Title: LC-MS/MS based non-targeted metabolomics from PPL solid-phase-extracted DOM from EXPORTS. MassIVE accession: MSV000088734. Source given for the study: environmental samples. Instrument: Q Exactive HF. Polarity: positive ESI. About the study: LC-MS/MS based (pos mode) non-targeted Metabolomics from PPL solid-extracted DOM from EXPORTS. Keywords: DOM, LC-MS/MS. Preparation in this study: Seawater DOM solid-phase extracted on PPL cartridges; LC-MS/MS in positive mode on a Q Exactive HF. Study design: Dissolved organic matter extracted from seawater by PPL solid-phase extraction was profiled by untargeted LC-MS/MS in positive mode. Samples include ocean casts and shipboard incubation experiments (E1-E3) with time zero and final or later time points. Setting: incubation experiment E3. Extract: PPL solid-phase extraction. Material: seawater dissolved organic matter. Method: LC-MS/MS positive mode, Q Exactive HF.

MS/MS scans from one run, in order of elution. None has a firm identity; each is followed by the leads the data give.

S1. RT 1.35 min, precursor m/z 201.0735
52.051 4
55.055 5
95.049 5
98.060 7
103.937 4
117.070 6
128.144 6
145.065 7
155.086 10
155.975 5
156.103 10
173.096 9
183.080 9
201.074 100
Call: Ion formula probably C7H14NaO5+. The call may need more than this one scan.

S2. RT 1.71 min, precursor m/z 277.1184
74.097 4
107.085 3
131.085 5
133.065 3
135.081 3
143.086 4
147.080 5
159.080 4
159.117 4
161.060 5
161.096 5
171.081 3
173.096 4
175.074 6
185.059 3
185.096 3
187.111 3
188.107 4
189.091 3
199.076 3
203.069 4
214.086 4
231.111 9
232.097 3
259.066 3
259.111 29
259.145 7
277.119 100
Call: Ion formula probably C14H17N2O4+.

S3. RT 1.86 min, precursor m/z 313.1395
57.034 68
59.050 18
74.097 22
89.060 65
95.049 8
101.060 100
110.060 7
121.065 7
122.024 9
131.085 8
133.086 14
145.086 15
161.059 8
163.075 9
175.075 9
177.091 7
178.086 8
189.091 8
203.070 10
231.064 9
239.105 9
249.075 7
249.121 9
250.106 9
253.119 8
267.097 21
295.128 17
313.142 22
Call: Likely formula C14H20N2O6 ([M+H]+, ion C14H21N2O6+).
Peaks:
57.034: C3H5O+
59.050: C3H7O+
74.097: C4H12N+
89.060: C4H9O2+
95.049: C6H7O+
101.060: C5H9O2+
110.060: C6H8NO+
121.065: C8H9O+
122.024: C6H4NO2+
131.085: C10H11+
133.086: C6H13O3+
145.086: C7H13O3+
163.075: C10H11O2+
175.075: C11H11O2+
177.091: C11H13O2+
178.086: C10H12NO2+
189.091: C12H13O2+
203.070: C12H11O3+
253.119: C12H17N2O4+
313.142: precursor

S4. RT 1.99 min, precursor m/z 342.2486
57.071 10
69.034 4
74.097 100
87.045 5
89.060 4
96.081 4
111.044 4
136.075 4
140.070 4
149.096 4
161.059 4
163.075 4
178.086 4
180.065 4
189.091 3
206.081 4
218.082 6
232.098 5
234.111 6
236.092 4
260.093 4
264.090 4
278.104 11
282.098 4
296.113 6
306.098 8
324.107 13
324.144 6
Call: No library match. No formula scored well. Small ions: 74.097 C4H12N+, 57.071 C4H9+.

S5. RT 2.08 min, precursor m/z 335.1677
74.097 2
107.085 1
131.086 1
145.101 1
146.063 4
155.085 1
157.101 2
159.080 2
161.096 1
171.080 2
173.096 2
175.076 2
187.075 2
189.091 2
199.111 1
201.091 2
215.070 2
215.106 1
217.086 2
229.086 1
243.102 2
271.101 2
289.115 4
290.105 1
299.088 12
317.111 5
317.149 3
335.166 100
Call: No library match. No formula scored well. Small ions: 131.086 C10H11+, 74.097 C4H12N+.

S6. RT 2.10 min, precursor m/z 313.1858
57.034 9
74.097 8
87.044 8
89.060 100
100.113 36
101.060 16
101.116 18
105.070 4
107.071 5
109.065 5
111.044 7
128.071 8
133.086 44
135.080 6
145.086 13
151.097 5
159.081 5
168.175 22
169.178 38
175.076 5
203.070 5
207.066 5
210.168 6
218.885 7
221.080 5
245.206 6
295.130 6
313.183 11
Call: Likely formula C13H28O8 ([M+H]+, ion C13H29O8+).
Peaks:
57.034: C3H5O+
87.044: C4H7O2+
89.060: C4H9O2+
101.060: C5H9O2+
105.070: C8H9+
107.071: C4H11O3+
109.065: C7H9O+
111.044: C6H7O2+
133.086: C6H13O3+
135.080: C9H11O+
145.086: C7H13O3+
151.097: C6H15O4+
159.081: C11H11O+

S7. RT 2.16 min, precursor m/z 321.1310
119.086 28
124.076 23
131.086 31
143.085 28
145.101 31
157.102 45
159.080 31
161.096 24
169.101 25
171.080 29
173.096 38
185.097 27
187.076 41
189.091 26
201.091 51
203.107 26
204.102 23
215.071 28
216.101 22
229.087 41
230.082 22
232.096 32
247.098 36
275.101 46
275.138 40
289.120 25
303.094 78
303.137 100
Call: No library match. No formula scored well. Small ions: 157.102 C12H13+, 145.101 C11H13+, 131.086 C10H11+, 124.076 C7H10NO+, 119.086 C9H11+.

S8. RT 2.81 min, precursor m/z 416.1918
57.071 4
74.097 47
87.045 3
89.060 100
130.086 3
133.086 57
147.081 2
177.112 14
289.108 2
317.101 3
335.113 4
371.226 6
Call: Ion formula probably C19H30NO9+. The call may need more than this one scan.
Peaks:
89.060: C4H9O2+
133.086: C6H13O3+
177.112: C8H17O4+
